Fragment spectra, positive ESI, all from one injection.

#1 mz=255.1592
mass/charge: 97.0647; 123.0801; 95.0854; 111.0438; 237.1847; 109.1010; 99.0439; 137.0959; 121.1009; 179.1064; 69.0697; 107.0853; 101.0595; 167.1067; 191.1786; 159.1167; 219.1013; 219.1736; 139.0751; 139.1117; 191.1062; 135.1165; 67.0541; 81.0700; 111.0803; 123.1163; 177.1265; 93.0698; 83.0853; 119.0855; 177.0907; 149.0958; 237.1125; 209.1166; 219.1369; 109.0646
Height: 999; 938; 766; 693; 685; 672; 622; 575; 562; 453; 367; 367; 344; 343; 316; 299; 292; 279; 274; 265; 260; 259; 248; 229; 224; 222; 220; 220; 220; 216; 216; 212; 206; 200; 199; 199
ion: C6H9O+; -; C7H11+; C6H7O2+; -; C8H13+; C5H7O2+; C9H13O+; -; C11H15O2+; C5H9+; C8H11+; C5H9O2+; C10H15O2+; -; C12H15+; -; -; C8H11O2+; C9H15O+; C12H15O2+; C10H15+; C5H7+; C6H9+; C7H11O+; -; C12H17O+; C7H9+; C6H11+; C9H11+; C11H13O2+; C10H13O+; -; C12H17O3+; C14H19O2+; C7H9O+
Assignment: Likely formula C14H22O4 ([M+H]+, ion C14H23O4+). Observed at 3.1 min. Energy setting: 32.

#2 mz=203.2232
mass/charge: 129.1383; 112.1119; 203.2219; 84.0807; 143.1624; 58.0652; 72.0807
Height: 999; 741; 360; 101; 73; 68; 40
ion: C7H17N2+; -; C10H27N4+ (precursor); C5H10N+; -; C3H8N+; -
Assignment: Likely formula C10H26N4 ([M+H]+, ion C10H27N4+). Class: Organonitrogen compounds. Observed at 3.2 min. Energy setting: 32.
Structure candidates for C10H26N4 [M+H]+, most likely first: 0.30 Spermine, NCCCNCCCCNCCCN; 0.70 none of these

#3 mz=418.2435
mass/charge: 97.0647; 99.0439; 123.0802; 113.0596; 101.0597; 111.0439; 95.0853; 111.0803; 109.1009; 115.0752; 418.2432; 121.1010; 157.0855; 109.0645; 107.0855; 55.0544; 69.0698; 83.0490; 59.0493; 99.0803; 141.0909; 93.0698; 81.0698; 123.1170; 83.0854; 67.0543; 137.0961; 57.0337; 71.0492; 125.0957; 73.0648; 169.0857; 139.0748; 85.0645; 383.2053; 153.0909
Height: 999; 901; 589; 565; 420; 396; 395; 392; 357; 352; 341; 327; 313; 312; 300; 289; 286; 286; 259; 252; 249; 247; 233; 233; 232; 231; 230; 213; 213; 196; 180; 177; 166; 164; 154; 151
ion: C6H9O+; C5H7O2+; -; C6H9O2+; C5H9O2+; C6H7O2+; C7H11+; C7H11O+; C8H13+; C6H11O2+; C20H36NO8+ (precursor); -; C8H13O3+; C7H9O+; C8H11+; C4H7+; C5H9+; C5H7O+; C3H7O+; C6H11O+; C8H13O2+; C7H9+; C6H9+; -; C6H11+; C5H7+; C9H13O+; C3H5O+; C4H7O+; C8H13O+; C4H9O+; C9H13O3+; C8H11O2+; C5H9O+; C20H31O7+; C9H13O2+
Assignment: Best ion formula, uncertain: C20H36NO8+. Observed at 3.2 min. Energy setting: 32.

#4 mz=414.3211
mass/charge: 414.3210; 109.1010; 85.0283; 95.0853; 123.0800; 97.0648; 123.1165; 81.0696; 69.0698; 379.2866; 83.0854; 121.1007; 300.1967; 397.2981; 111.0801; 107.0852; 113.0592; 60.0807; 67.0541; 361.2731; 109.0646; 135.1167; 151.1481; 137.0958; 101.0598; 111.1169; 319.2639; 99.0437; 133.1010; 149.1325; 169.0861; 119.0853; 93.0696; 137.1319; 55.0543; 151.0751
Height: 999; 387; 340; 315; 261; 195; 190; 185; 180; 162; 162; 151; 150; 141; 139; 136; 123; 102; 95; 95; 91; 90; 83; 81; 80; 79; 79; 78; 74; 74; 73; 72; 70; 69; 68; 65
ion: C23H44NO5+ (precursor); C8H13+; C4H5O2+; C7H11+; -; C6H9O+; -; C6H9+; C5H9+; -; C6H11+; -; -; -; C7H11O+; C8H11+; C6H9O2+; -; C5H7+; C23H37O3+; C7H9O+; C10H15+; C11H19+; C9H13O+; C5H9O2+; C8H15+; C21H35O2+; C5H7O2+; C10H13+; C11H17+; C9H13O3+; C9H11+; C7H9+; C10H17+; C4H7+; C9H11O2+
Assignment: Best ion formula, uncertain: C23H44NO5+. The spectrum may be mixed. Observed at 3.2 min. Energy setting: 32.

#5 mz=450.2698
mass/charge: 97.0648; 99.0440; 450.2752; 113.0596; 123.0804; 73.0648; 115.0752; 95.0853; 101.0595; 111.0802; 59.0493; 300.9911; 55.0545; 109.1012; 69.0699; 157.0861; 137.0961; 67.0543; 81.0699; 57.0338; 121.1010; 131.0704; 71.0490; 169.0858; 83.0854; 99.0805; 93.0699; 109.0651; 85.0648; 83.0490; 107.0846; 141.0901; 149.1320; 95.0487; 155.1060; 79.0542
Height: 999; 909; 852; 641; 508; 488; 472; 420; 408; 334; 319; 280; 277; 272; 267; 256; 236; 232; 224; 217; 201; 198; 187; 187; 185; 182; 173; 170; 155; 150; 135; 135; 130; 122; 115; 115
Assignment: By mass alone: 157.0861 C8H13O3+, 149.1320 C11H17+, 137.0961 C9H13O+, 131.0704 C6H11O3+, 109.1012 C8H13+, 109.0651 C7H9O+, 107.0846 C8H11+, 99.0805 C6H11O+, 95.0853 C7H11+, 93.0699 C7H9+, 83.0854 C6H11+, 81.0699 C6H9+, 79.0542 C6H7+, 69.0699 C5H9+, 67.0543 C5H7+, 59.0493 C3H7O+, 57.0338 C3H5O+, 55.0545 C4H7+. Formula candidates: C21H40NO9+ (score 0.42, explains 96%). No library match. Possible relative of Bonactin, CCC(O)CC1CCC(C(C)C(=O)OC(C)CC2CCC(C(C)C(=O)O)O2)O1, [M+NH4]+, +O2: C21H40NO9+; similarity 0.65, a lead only. Observed at 3.2 min. Energy setting: 32.

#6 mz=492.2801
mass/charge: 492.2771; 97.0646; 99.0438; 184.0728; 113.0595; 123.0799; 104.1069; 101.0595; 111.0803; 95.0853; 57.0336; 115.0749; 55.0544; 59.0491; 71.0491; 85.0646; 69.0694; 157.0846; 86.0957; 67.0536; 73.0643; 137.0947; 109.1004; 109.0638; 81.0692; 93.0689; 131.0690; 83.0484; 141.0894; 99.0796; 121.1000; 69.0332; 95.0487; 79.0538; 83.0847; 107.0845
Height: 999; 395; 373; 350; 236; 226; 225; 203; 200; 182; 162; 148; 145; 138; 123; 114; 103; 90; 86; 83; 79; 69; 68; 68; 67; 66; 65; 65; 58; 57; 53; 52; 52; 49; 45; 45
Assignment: By mass alone: 109.1004 C8H13+, 104.1069 C5H14NO+, 95.0853 C7H11+, 93.0689 C7H9+, 86.0957 C5H12N+, 83.0847 C6H11+, 81.0692 C6H9+, 79.0538 C6H7+, 69.0694 C5H9+, 67.0536 C5H7+, 59.0491 C3H7O+, 57.0336 C3H5O+, 55.0544 C4H7+. Often a marker: 104.1069 (choline); isomers are possible. Formula candidates: C27H42NO5S+ (score 0.12, explains 96%). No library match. Observed at 3.2 min. Energy setting: 32.

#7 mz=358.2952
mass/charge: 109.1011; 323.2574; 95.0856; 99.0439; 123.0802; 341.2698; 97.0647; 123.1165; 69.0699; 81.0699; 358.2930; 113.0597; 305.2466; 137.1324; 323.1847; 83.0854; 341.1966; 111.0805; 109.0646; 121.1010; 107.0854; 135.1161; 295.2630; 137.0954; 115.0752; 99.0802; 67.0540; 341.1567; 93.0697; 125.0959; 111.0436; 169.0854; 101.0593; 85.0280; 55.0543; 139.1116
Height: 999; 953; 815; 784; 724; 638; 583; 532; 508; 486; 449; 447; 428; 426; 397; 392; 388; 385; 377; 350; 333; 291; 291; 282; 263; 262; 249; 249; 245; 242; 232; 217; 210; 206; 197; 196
ion: C8H13+; C20H35O3+; C7H11+; C5H7O2+; -; C20H37O4+; C6H9O+; -; C5H9+; C6H9+; C20H40NO4+ (precursor); C6H9O2+; C20H33O2+; C10H17+; -; C6H11+; -; C7H11O+; C7H9O+; -; C8H11+; C10H15+; C19H35O2+; C9H13O+; C6H11O2+; C6H11O+; C5H7+; -; C7H9+; C8H13O+; C6H7O2+; C9H13O3+; C5H9O2+; C4H5O2+; C4H7+; C9H15O+
Assignment: Likely formula C20H36O4 ([M+NH4]+, ion C20H40NO4+). The spectrum may be mixed. Observed at 3.1 min. Energy setting: 32.

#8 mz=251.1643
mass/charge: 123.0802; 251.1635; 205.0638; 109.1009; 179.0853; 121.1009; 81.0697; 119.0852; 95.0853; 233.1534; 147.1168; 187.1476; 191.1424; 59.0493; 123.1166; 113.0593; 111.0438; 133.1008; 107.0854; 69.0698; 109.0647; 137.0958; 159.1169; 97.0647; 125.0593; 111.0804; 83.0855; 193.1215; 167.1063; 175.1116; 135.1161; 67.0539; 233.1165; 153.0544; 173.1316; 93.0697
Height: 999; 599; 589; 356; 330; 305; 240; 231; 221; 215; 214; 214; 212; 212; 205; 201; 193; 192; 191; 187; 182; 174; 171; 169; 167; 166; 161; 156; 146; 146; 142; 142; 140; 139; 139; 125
ion: -; C15H23O3+ (precursor); -; C8H13+; -; -; C6H9+; C9H11+; C7H11+; C15H21O2+; C11H15+; C14H19+; C13H19O+; C3H7O+; -; C6H9O2+; C6H7O2+; C10H13+; C8H11+; C5H9+; C7H9O+; C9H13O+; C12H15+; C6H9O+; C7H9O2+; C7H11O+; C6H11+; C12H17O2+; C10H15O2+; C12H15O+; C10H15+; C5H7+; -; C8H9O3+; C13H17+; C7H9+
Assignment: Likely formula C15H22O3 ([M+H]+, ion C15H23O3+). Observed at 3.2 min. Energy setting: 32.

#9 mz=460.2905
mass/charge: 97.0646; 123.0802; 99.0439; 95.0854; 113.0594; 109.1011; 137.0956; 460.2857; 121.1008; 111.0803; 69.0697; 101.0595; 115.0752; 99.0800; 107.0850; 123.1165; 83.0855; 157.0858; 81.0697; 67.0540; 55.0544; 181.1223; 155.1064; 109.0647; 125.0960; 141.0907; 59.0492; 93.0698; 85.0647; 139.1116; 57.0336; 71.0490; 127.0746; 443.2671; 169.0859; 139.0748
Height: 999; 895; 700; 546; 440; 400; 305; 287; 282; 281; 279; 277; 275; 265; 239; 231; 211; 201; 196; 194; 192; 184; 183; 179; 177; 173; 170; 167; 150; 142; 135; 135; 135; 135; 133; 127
ion: C6H9O+; -; C5H7O2+; C7H11+; C6H9O2+; C8H13+; C9H13O+; C23H42NO8+ (precursor); -; C7H11O+; C5H9+; C5H9O2+; C6H11O2+; C6H11O+; C8H11+; -; C6H11+; C8H13O3+; C6H9+; C5H7+; C4H7+; C11H17O2+; C9H15O2+; C7H9O+; C8H13O+; C8H13O2+; C3H7O+; C7H9+; C5H9O+; C9H15O+; C3H5O+; C4H7O+; C7H11O2+; -; C9H13O3+; C8H11O2+
Assignment: Likely formula C23H38O8 ([M+NH4]+, ion C23H42NO8+). Observed at 3.1 min. Energy setting: 32.

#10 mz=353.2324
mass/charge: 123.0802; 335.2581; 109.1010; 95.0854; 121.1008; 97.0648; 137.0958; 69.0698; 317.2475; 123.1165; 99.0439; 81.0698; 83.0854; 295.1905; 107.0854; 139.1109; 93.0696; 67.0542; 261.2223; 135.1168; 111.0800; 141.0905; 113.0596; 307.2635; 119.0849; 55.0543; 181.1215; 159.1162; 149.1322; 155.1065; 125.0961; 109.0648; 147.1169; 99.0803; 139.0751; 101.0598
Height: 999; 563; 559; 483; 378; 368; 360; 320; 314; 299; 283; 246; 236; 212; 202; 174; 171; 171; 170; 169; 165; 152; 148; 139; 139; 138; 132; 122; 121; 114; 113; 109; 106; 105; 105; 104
ion: -; -; C8H13+; C7H11+; -; C6H9O+; C9H13O+; C5H9+; -; -; C5H7O2+; C6H9+; C6H11+; C17H27O4+; C8H11+; C9H15O+; C7H9+; C5H7+; C18H29O+; C10H15+; C7H11O+; C8H13O2+; C6H9O2+; -; C9H11+; C4H7+; C11H17O2+; C12H15+; C11H17+; C9H15O2+; C8H13O+; C7H9O+; C11H15+; C6H11O+; C8H11O2+; C5H9O2+
Assignment: Likely formula C20H32O5 ([M+H]+, ion C20H33O5+). The spectrum may be mixed. Observed at 3.1 min. Energy setting: 32.

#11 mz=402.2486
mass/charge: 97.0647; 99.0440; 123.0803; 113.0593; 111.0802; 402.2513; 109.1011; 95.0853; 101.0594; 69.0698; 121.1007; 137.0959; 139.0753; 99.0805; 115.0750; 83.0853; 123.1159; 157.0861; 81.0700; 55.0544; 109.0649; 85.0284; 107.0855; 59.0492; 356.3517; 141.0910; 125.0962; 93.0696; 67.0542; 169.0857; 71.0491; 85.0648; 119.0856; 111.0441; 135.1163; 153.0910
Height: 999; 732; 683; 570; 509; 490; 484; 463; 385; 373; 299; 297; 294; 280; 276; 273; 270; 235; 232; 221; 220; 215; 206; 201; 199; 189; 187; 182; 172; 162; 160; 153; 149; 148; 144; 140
ion: C6H9O+; C5H7O2+; -; C6H9O2+; C7H11O+; C20H36NO7+ (precursor); C8H13+; C7H11+; C5H9O2+; C5H9+; -; C9H13O+; C8H11O2+; C6H11O+; C6H11O2+; C6H11+; -; C8H13O3+; C6H9+; C4H7+; C7H9O+; C4H5O2+; C8H11+; C3H7O+; -; C8H13O2+; C8H13O+; C7H9+; C5H7+; C9H13O3+; C4H7O+; C5H9O+; C9H11+; C6H7O2+; C10H15+; C9H13O2+
Assignment: Best ion formula, uncertain: C20H36NO7+. Observed at 3.1 min. Energy setting: 32.

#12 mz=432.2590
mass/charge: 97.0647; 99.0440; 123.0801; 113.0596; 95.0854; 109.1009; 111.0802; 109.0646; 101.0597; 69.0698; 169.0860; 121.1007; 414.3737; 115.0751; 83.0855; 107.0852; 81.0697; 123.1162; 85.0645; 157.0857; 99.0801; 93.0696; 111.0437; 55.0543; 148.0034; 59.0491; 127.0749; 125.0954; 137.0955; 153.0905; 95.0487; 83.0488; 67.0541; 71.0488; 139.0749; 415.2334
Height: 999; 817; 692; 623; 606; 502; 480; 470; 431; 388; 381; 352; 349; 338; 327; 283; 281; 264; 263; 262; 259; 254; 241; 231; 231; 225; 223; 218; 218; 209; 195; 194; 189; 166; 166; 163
ion: C6H9O+; C5H7O2+; -; C6H9O2+; C7H11+; C8H13+; C7H11O+; C7H9O+; C5H9O2+; C5H9+; C9H13O3+; -; -; C6H11O2+; C6H11+; C8H11+; C6H9+; -; C5H9O+; C8H13O3+; C6H11O+; C7H9+; C6H7O2+; C4H7+; -; C3H7O+; C7H11O2+; C8H13O+; C9H13O+; C9H13O2+; C6H7O+; C5H7O+; C5H7+; C4H7O+; C8H11O2+; C21H35O8+
Assignment: Best ion formula, uncertain: C21H38NO8+. Observed at 3.1 min. Energy setting: 32.

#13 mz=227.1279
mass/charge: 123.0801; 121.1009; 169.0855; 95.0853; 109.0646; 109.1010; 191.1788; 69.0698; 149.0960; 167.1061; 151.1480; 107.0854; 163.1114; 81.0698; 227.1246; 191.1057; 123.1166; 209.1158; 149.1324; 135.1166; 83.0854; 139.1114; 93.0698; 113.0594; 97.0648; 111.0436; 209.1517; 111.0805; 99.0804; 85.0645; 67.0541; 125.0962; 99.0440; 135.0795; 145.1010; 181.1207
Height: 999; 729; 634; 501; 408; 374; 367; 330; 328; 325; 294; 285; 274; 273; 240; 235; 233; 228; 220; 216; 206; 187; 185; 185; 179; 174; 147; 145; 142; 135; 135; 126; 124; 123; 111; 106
ion: -; -; C9H13O3+; C7H11+; C7H9O+; C8H13+; -; C5H9+; C10H13O+; C10H15O2+; -; C8H11+; C11H15O+; C6H9+; -; C12H15O2+; -; C12H17O3+; C11H17+; C10H15+; C6H11+; C9H15O+; C7H9+; C6H9O2+; C6H9O+; C6H7O2+; -; C7H11O+; C6H11O+; C5H9O+; C5H7+; C8H13O+; C5H7O2+; C9H11O+; C11H13+; -
Assignment: Likely formula C12H18O4 ([M+H]+, ion C12H19O4+). The spectrum may be mixed. Observed at 3.2 min. Energy setting: 32.

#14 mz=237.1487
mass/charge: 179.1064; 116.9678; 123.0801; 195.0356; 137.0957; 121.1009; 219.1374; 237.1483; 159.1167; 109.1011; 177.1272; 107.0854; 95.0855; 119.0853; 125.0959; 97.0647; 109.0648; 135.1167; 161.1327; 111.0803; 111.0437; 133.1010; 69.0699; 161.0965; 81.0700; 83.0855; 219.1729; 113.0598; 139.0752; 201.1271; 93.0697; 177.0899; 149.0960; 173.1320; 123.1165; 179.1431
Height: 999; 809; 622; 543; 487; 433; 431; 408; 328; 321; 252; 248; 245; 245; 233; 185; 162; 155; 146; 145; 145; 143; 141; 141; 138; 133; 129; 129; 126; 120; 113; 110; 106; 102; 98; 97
ion: C11H15O2+; -; -; -; C9H13O+; -; C14H19O2+; C14H21O3+ (precursor); C12H15+; C8H13+; C12H17O+; C8H11+; C7H11+; C9H11+; C8H13O+; C6H9O+; C7H9O+; C10H15+; C12H17+; C7H11O+; C6H7O2+; C10H13+; C5H9+; C11H13O+; C6H9+; C6H11+; -; C6H9O2+; C8H11O2+; C14H17O+; C7H9+; C11H13O2+; C10H13O+; C13H17+; -; C12H19O+
Assignment: Best ion formula, uncertain: C14H21O3+. Observed at 3.1 min. Energy setting: 32.

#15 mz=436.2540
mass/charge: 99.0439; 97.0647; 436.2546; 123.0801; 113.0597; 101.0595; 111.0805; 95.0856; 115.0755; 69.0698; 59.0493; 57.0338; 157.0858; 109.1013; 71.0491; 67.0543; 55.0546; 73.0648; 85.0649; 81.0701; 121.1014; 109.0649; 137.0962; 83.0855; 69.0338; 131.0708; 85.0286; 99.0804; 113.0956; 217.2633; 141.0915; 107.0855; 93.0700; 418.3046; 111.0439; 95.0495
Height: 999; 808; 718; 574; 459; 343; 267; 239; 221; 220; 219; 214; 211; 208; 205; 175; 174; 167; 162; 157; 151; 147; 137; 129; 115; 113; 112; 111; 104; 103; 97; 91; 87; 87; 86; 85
ion: C5H7O2+; C6H9O+; C20H38NO9+ (precursor); -; C6H9O2+; C5H9O2+; C7H11O+; C7H11+; C6H11O2+; C5H9+; C3H7O+; C3H5O+; C8H13O3+; C8H13+; C4H7O+; C5H7+; C4H7+; C4H9O+; C5H9O+; C6H9+; -; C7H9O+; C9H13O+; C6H11+; C4H5O+; C6H11O3+; C4H5O2+; C6H11O+; C7H13O+; -; C8H13O2+; C8H11+; C7H9+; -; C6H7O2+; C6H7O+
Assignment: Likely formula C20H34O9 ([M+NH4]+, ion C20H38NO9+). Observed at 3.1 min. Energy setting: 32.

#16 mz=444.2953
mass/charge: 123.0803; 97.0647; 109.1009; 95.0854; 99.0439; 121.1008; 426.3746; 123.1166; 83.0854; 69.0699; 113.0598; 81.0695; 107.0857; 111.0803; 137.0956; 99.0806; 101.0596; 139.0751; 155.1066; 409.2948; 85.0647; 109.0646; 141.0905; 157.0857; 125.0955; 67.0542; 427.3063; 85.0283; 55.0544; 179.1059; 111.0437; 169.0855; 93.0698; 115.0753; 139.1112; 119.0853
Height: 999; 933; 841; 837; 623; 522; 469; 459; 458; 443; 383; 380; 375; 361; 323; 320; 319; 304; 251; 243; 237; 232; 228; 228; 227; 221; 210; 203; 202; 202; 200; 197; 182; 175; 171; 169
ion: -; C6H9O+; C8H13+; C7H11+; C5H7O2+; -; -; -; C6H11+; C5H9+; C6H9O2+; C6H9+; C8H11+; C7H11O+; C9H13O+; C6H11O+; C5H9O2+; C8H11O2+; C9H15O2+; -; C5H9O+; C7H9O+; C8H13O2+; C8H13O3+; C8H13O+; C5H7+; -; C4H5O2+; C4H7+; C11H15O2+; C6H7O2+; C9H13O3+; C7H9+; C6H11O2+; C9H15O+; C9H11+
Assignment: Likely formula C23H38O7 ([M+NH4]+, ion C23H42NO7+). The spectrum may be mixed. Observed at 3.2 min. Energy setting: 32.

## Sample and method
Source: Mus musculus
Instrument: Thermo Q Exactive HF hybrid Orbitrap
Material: liver
Medium: standard chow diet
Study: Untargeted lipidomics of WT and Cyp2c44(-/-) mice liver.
